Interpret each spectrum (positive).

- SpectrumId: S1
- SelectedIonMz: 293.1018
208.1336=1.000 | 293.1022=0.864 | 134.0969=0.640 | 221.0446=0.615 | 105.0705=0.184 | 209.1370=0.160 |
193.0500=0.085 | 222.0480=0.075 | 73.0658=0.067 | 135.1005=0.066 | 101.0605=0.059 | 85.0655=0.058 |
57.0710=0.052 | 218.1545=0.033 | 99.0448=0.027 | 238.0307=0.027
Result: Ion formula probably C15H17O6+. Some main peaks are unassigned, so the spectrum may be mixed. RT = 703 s

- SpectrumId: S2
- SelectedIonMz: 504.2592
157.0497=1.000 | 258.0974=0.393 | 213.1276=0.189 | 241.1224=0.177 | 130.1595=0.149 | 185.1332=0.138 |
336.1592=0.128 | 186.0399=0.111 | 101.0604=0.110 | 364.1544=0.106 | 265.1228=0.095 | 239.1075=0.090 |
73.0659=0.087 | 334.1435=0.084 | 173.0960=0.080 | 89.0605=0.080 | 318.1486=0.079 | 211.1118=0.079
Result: Ion formula probably C27H38NO8+. Another ion of the same compound would help confirm this. (p = 0.66). RT = 703 s.
Peak formulas, by exact mass: 73.0659 C4H9O+ | 101.0604 C5H9O2+ | 130.1595 C8H20N+ | 157.0497 C7H9O4+ | 173.0960 C12H13O+ | 185.1332 C14H17+ | 186.0399 C7H8NO5+ | 211.1118 C15H15O+ | 213.1276 C15H17O+ | 239.1075 C16H15O2+ | 241.1224 C16H17O2+ | 258.0974 C11H16NO6+ | 265.1228 C18H17O2+ | 336.1592 C18H24O6+• | 364.1544 C19H24O7+•

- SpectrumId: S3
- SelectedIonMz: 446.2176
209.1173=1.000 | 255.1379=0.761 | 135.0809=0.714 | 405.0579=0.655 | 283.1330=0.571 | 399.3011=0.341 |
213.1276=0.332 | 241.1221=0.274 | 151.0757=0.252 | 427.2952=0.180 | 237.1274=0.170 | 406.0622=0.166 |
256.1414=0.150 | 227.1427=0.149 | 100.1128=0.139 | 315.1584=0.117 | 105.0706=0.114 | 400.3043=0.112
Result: Ion formula probably C24H32NO7+. (p = 0.59). RT = 704 s.
Peak formulas, by exact mass: 100.1128 C6H14N+ | 105.0706 C8H9+ | 135.0809 C9H11O+ | 151.0757 C9H11O2+ | 209.1173 C12H17O3+ | 213.1276 C15H17O+ | 227.1427 C16H19O+ | 237.1274 C17H17O+ | 241.1221 C16H17O2+ | 255.1379 C17H19O2+ | 283.1330 C18H19O3+

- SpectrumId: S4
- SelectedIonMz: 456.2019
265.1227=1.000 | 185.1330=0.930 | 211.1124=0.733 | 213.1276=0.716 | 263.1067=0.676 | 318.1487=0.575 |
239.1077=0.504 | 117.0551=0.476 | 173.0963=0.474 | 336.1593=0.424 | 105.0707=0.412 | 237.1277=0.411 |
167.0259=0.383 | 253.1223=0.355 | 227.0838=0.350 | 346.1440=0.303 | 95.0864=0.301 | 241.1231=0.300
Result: Probably not a sample metabolite as such: calcium adduct ion, CaC16H37N4O6Cl+. (p = 0.56). RT = 704 s

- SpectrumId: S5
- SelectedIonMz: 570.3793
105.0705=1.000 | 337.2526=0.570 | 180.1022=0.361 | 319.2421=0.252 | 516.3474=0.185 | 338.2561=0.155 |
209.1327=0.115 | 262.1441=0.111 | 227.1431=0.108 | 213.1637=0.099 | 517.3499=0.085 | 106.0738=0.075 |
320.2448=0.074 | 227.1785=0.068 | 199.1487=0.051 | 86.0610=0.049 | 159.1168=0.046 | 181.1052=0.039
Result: Tentatively COC(=O)C(Cc1ccccc1)NC(=O)CCC(C)C1CCC2C3C(O)CC4CC(O)CCC4(C)C3CC(O)C12C or a related isomer (C34H51NO6, [M+H]+). (p = 0.51). RT = 706 s.
Peak formulas, by exact mass: 86.0610 C4H8NO+ | 105.0705 C8H9+ | 159.1168 C12H15+ | 180.1022 C10H14NO2+ | 199.1487 C15H19+ | 209.1327 C16H17+ | 213.1637 C16H21+ | 227.1431 C16H19O+ | 262.1441 C15H20NO3+ | 319.2421 C24H31+ | 337.2526 C24H33O+ | 516.3474 C34H46NO3+ (3 H2O lost)
Possible structures for C34H51NO6 [M+H]+ (probability): COC(=O)C(Cc1ccccc1)NC(=O)CCC(C)C1CCC2C3C(O)CC4CC(O)CCC4(C)C3CC(O)C12C, p=14% | CC(CCC(=O)NCC(=O)OCCc1ccccc1)C1CCC2C3C(O)CC4CC(O)CCC4(C)C3CC(O)C12C (in silico), p=7% | not listed, p=79%

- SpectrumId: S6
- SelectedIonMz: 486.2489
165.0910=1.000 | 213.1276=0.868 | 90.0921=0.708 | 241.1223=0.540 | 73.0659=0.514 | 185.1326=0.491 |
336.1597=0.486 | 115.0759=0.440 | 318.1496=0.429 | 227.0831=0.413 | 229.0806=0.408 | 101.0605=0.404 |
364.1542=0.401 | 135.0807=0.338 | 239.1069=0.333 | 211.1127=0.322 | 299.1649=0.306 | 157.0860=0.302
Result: C27H36NO7+; most likely C27H35NO7 as [M+H]+. No structure assigned. This scan alone may not settle the call. (p = 0.82). RT = 706 s.
Peak formulas, by exact mass: 73.0659 C4H9O+ | 90.0921 C4H12NO+ | 101.0605 C5H9O2+ | 115.0759 C6H11O2+ | 135.0807 C9H11O+ | 157.0860 C8H13O3+ | 165.0910 C10H13O2+ | 185.1326 C14H17+ | 211.1127 C15H15O+ | 213.1276 C15H17O+ | 239.1069 C16H15O2+ | 241.1223 C16H17O2+ | 299.1649 C19H23O3+ | 336.1597 C21H22NO3+ | 364.1542 C19H24O7+•

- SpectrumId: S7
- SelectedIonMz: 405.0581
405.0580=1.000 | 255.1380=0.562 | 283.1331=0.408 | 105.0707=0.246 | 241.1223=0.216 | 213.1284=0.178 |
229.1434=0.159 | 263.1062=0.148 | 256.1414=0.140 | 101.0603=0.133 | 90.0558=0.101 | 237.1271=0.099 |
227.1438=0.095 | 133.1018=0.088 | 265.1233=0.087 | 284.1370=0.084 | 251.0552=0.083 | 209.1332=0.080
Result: By mass alone: 133.1018 C10H13+, 105.0707 C8H9+, 101.0603 C5H9O2+, 90.0558 C3H8NO2+. RT = 706 s

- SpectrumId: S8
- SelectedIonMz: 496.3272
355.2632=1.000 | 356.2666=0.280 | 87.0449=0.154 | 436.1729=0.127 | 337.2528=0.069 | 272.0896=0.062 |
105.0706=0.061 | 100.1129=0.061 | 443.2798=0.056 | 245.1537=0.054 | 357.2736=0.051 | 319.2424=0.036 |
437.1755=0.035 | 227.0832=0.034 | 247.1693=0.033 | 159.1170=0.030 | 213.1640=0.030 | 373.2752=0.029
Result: Tentatively CC(=O)C(=O)OC1CCC2(C)C(C1)CC(O)C1C2CC(O)C2(C)C(C(C)CCC(=O)O)CCC12 or a related isomer (C27H42O7, [M+NH4]+). Class: Steroids and steroid derivatives. (p = 0.51). RT = 707 s.
Peak formulas, by exact mass: 87.0449 C4H7O2+ | 105.0706 C8H9+ | 245.1537 C16H21O2+ | 337.2528 C24H33O+ | 355.2632 C24H35O2+ | 443.2798 C27H39O5+ (2 H2O + NH3 lost)
Possible structures for C27H42O7 [M+NH4]+ (probability): CC(=O)C(=O)OC1CCC2(C)C(C1)CC(O)C1C2CC(O)C2(C)C(C(C)CCC(=O)O)CCC12, p=36% | COC(=O)CCC(C)C1CCC2C3C(OC=O)CC4CC(O)CCC4(C)C3CC(OC=O)C12C, p=3% | not listed, p=61%

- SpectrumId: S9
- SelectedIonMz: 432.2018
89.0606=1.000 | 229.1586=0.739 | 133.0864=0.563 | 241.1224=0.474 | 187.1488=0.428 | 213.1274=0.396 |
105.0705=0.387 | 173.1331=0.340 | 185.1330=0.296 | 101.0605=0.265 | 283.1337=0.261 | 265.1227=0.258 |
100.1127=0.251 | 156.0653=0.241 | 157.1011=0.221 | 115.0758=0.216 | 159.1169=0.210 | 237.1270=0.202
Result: Ion formula probably C23H30NO7+. (p = 0.65). RT = 707 s.
Peak formulas, by exact mass: 89.0606 C4H9O2+ | 101.0605 C5H9O2+ | 105.0705 C8H9+ | 115.0758 C6H11O2+ | 133.0864 C6H13O3+ | 156.0653 C7H10NO3+ | 157.1011 C12H13+ | 159.1169 C12H15+ | 173.1331 C13H17+ | 185.1330 C14H17+ | 187.1488 C14H19+ | 213.1274 C15H17O+ | 229.1586 C16H21O+ | 237.1270 C17H17O+ | 241.1224 C16H17O2+ | 265.1227 C18H17O2+ | 283.1337 C18H19O3+

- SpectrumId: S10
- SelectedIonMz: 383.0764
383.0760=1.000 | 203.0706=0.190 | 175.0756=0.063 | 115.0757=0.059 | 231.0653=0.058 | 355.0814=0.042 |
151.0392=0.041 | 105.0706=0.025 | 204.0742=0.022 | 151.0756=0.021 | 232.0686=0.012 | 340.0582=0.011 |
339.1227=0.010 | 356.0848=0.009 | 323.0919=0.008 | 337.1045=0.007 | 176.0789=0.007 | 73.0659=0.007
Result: Ion formula probably C20H15O8+. (p = 0.58). RT = 709 s.
Peak formulas, by exact mass: 105.0706 C8H9+ | 151.0392 C8H7O3+ | 203.0706 C12H11O3+ | 231.0653 C13H11O4+ | 355.0814 C19H15O7+ (CO lost) | 383.0760 precursor

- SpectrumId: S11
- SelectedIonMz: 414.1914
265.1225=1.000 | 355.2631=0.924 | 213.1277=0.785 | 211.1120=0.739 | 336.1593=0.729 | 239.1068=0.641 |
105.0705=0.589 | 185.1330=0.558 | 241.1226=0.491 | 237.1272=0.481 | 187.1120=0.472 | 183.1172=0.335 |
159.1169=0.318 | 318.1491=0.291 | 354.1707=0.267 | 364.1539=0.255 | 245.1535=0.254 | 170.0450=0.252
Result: C23H28NO6+; most likely C23H27NO6 as [M+H]+. No structure assigned. (p = 0.84). RT = 709 s.
Peak formulas, by exact mass: 105.0705 C8H9+ | 159.1169 C12H15+ | 170.0450 C7H8NO4+ | 183.1172 C14H15+ | 185.1330 C14H17+ | 187.1120 C13H15O+ | 211.1120 C15H15O+ | 213.1277 C15H17O+ | 237.1272 C17H17O+ | 239.1068 C16H15O2+ | 241.1226 C16H17O2+ | 245.1535 C16H21O2+ | 265.1225 C18H17O2+ | 318.1491 C21H20NO2+ (C2H8O4 lost) | 336.1593 C21H22NO3+ (C2H6O3 lost) | 354.1707 C21H24NO4+ (C2H4O2 lost) | 364.1539 C22H22NO4+ (CH6O2 lost)

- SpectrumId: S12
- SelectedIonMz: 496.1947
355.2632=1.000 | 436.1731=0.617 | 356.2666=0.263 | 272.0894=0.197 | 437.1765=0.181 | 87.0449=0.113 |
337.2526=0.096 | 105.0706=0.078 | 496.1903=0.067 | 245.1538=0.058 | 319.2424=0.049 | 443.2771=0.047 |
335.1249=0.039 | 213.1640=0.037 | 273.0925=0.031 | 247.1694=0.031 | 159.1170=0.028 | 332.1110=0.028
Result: Ion formula probably C25H31NNaO8+. Another ion of the same compound would help confirm this. Some main peaks are unassigned, so the spectrum may be mixed. RT = 710 s

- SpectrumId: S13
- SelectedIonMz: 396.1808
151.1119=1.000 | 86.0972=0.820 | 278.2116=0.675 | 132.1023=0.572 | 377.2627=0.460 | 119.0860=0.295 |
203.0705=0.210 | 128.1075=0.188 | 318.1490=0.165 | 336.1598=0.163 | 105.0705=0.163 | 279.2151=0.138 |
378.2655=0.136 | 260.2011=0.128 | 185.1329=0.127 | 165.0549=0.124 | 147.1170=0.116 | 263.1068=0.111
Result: Ion formula probably C23H26NO5+. This scan alone may not settle the call. (p = 0.81). RT = 710 s.
Peak formulas, by exact mass: 86.0972 C5H12N+ | 105.0705 C8H9+ | 119.0860 C9H11+ | 128.1075 C7H14NO+ | 132.1023 C6H14NO2+ | 147.1170 C11H15+ | 151.1119 C10H15O+ | 165.0549 C9H9O3+ | 185.1329 C14H17+ | 203.0705 C12H11O3+ | 263.1068 C18H15O2+ | 318.1490 C21H20NO2+ (C2H6O3 lost) | 336.1598 C21H22NO3+ (C2H4O2 lost)

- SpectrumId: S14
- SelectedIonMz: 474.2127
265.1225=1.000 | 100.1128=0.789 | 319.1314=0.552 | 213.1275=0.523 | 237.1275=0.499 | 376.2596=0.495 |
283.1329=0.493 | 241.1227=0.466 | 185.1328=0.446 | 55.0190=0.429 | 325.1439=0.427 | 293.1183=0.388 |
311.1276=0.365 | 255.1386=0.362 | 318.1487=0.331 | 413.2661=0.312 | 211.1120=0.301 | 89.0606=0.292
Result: C25H32NO8+; most likely C25H31NO8 as [M+H]+. No structure assigned. This scan alone may not settle the call. (p = 0.79). RT = 710 s.
Peak formulas, by exact mass: 55.0190 C3H3O+ | 89.0606 C4H9O2+ | 100.1128 C6H14N+ | 185.1328 C14H17+ | 211.1120 C15H15O+ | 213.1275 C15H17O+ | 237.1275 C17H17O+ | 241.1227 C16H17O2+ | 255.1386 C17H19O2+ | 265.1225 C18H17O2+ | 283.1329 C18H19O3+ | 293.1183 C19H17O3+ | 311.1276 C19H19O4+ | 318.1487 C18H22O5+• | 325.1439 C20H21O4+

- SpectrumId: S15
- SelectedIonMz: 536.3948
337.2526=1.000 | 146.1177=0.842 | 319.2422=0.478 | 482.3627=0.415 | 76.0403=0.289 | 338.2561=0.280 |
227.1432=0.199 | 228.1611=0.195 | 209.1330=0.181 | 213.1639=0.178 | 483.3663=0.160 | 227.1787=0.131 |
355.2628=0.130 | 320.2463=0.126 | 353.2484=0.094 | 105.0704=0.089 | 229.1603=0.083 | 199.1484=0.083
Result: Ion formula C31H54NO6+; adduct and structure open. RT = 711 s

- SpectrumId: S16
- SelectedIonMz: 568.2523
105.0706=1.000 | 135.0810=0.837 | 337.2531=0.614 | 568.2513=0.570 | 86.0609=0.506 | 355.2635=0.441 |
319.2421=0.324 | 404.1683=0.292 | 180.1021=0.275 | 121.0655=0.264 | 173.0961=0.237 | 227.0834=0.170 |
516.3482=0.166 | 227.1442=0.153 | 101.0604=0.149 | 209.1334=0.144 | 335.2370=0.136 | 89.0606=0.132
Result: Tentative formulas, best first: C24H43NO12P+ (score 0.20, explains 96%). By mass alone: 135.0810 C9H11O+, 121.0655 C8H9O+, 105.0706 C8H9+, 101.0604 C5H9O2+, 89.0606 C4H9O2+, 86.0609 C4H8NO+. RT = 711 s

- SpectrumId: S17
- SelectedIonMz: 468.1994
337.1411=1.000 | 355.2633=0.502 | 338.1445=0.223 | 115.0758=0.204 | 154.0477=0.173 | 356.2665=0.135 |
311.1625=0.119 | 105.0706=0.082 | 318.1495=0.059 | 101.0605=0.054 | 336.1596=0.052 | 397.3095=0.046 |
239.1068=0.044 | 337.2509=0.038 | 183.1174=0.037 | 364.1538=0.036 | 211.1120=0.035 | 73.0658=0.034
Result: C24H31NNaO7+; most likely C24H31NO7 as [M+Na]+. No structure assigned. (p = 0.87). RT = 725 s.
Peak formulas, by exact mass: 101.0605 C5H9O2+ | 105.0706 C8H9+ | 115.0758 C6H11O2+ | 154.0477 C5H9NNaO3+ | 239.1068 C16H15O2+ | 311.1625 C18H24NaO3+ | 318.1495 C21H20NO2+ | 337.1411 C19H22NaO4+

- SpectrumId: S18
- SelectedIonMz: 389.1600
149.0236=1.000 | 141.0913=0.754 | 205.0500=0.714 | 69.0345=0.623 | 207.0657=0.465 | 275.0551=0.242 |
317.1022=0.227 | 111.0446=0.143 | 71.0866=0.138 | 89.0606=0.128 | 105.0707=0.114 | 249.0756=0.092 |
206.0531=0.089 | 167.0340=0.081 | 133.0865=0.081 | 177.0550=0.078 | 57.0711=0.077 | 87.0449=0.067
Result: Tentative formulas, best first: C21H25O7+ (score 0.70, explains 78%). If right, neutral C21H24O7, [M+H]+. Assuming C21H25O7+: assigned ions: 317.1022 C17H17O6+, 275.0551 C14H11O6+, 249.0756 C13H13O5+, 207.0657 C11H11O4+, 205.0500 C11H9O4+, 177.0550 C10H9O3+, 167.0340 C8H7O4+, 149.0236 C8H5O3+, 141.0913 C8H13O2+, 133.0865 C6H13O3+, 111.0446 C6H7O2+, 105.0707 C8H9+, 89.0606 C4H9O2+, 87.0449 C4H7O2+, 71.0866 C5H11+, 69.0345 C4H5O+, 57.0711 C4H9+. RT = 726 s

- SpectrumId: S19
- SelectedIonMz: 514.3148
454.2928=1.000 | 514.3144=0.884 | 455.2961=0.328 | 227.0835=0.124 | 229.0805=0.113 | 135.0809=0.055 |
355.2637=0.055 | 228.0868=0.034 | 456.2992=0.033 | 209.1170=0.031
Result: C28H45NNaO6+; most likely C28H45NO6 as [M+Na]+. No structure assigned. Class: Steroids and steroid derivatives. (p = 0.77). RT = 726 s.
Peak formulas, by exact mass: 135.0809 C9H11O+ | 355.2637 C24H35O2+ | 454.2928 C26H41NNaO4+ (C2H4O2 lost) | 514.3144 precursor

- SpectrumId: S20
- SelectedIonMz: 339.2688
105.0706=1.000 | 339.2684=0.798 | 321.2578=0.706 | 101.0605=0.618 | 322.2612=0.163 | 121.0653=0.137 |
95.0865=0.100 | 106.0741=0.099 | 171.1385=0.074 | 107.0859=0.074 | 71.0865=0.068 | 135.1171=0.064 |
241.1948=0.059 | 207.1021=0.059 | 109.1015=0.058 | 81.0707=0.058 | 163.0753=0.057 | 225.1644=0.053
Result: Ion formula probably C24H35O+. May be an in-source fragment. (p = 0.86). RT = 726 s.
Peak formulas, by exact mass: 71.0865 C5H11+ | 81.0707 C6H9+ | 95.0865 C7H11+ | 105.0706 C8H9+ | 107.0859 C8H11+ | 109.1015 C8H13+ | 121.0653 C8H9O+ | 135.1171 C10H15+ | 225.1644 C17H21+ | 241.1948 C18H25+ (C6H10O lost) | 321.2578 C24H33+ (H2O lost) | 339.2684 precursor

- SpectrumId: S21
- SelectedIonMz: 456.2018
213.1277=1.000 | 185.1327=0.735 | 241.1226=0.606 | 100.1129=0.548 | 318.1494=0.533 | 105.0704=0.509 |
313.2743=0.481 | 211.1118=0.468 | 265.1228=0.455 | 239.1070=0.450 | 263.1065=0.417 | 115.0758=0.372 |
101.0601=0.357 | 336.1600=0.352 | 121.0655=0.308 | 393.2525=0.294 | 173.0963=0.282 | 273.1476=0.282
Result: Ion formula probably C25H30NO7+. Another ion of the same compound would help confirm this. (p = 0.64). RT = 727 s.
Peak formulas, by exact mass: 100.1129 C6H14N+ | 101.0601 C5H9O2+ | 105.0704 C8H9+ | 115.0758 C6H11O2+ | 121.0655 C8H9O+ | 173.0963 C12H13O+ | 185.1327 C14H17+ | 211.1118 C15H15O+ | 213.1277 C15H17O+ | 239.1070 C16H15O2+ | 241.1226 C16H17O2+ | 263.1065 C18H15O2+ | 265.1228 C18H17O2+ | 318.1494 C21H20NO2+ | 336.1600 C21H22NO3+

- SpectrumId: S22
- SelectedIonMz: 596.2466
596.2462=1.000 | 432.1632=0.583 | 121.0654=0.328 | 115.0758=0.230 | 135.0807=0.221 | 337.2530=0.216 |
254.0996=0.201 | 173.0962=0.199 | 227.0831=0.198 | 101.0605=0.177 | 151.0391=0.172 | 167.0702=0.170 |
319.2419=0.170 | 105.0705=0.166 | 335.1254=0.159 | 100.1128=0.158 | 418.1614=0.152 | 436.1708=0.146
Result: Tentative formulas, best first: C25H43NO13P+ (score 0.22, explains 100%); C30H39NNaO10+ (score 0.08, explains 100%). By mass alone: 121.0654 C8H9O+, 115.0758 C6H11O2+, 105.0705 C8H9+, 101.0605 C5H9O2+, 100.1128 C6H14N+. RT = 730 s

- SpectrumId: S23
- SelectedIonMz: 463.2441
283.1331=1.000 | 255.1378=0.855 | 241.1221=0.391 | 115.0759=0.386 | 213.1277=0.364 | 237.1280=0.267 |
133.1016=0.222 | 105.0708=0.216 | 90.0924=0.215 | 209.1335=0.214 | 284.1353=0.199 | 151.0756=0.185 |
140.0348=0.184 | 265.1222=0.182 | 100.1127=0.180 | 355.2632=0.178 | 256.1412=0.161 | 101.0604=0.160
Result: Ion formula probably C24H35N2O7+. (p = 0.56). RT = 730 s.
Peak formulas, by exact mass: 90.0924 C4H12NO+ | 100.1127 C6H14N+ | 101.0604 C5H9O2+ | 105.0708 C8H9+ | 115.0759 C6H11O2+ | 133.1016 C10H13+ | 140.0348 C6H6NO3+ | 151.0756 C9H11O2+ | 209.1335 C16H17+ | 213.1277 C15H17O+ | 237.1280 C17H17O+ | 241.1221 C16H17O2+ | 255.1378 C17H19O2+ | 283.1331 C18H19O3+

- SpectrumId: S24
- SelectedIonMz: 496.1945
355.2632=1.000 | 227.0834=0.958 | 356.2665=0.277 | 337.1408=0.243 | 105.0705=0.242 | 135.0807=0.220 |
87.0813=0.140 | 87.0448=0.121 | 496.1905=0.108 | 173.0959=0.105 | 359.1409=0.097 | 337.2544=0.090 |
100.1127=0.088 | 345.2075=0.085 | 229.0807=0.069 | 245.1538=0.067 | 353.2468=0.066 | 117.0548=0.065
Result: Ion formula probably C25H31NNaO8+. Another ion of the same compound would help confirm this. (p = 0.70). RT = 732 s.
Peak formulas, by exact mass: 87.0448 C4H7O2+ | 87.0813 C5H11O+ | 100.1127 C6H14N+ | 105.0705 C8H9+ | 117.0548 C5H9O3+ | 135.0807 C9H11O+ | 173.0959 C12H13O+ | 245.1538 C16H21O2+ | 337.1408 C19H22NaO4+ | 345.2075 C21H29O4+ | 496.1905 precursor

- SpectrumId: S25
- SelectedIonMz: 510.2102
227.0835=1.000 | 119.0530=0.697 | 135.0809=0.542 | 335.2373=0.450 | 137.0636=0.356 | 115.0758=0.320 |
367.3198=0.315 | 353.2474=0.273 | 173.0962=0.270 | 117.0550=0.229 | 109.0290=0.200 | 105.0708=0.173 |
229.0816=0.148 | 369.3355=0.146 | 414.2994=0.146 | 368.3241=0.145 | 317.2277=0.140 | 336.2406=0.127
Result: C26H33NNaO8+; most likely C26H33NO8 as [M+Na]+. No structure assigned. Another ion of the same compound would help confirm this. (p = 0.78). RT = 733 s.
Peak formulas, by exact mass: 105.0708 C8H9+ | 109.0290 C6H5O2+ | 115.0758 C6H11O2+ | 117.0550 C5H9O3+ | 135.0809 C9H11O+ | 173.0962 C12H13O+ | 317.2277 C24H29+ | 335.2373 C24H31O+ | 353.2474 C24H33O2+

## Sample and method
Species: Fusarium fujikuroi
Acquired on: Q Exactive
Study design: Fusarium fujikuroi was grown in high- or low-nitrogen ICI medium, with or without conditioned medium from Ralstonia solanacearum GMI1000 or its ralsolamycin-deficient ΔrmyA mutant. The study asks how the bacterial lipopeptide ralsolamycin changes fungal secondary metabolite production.
Treatment: unconditioned medium control
Material: culture extract
Medium: low-nitrogen ICI medium (6 mM NH4NO3)
Title: Fusarium
Keywords: Co-Culture 10% ICI 100% ICI
Repository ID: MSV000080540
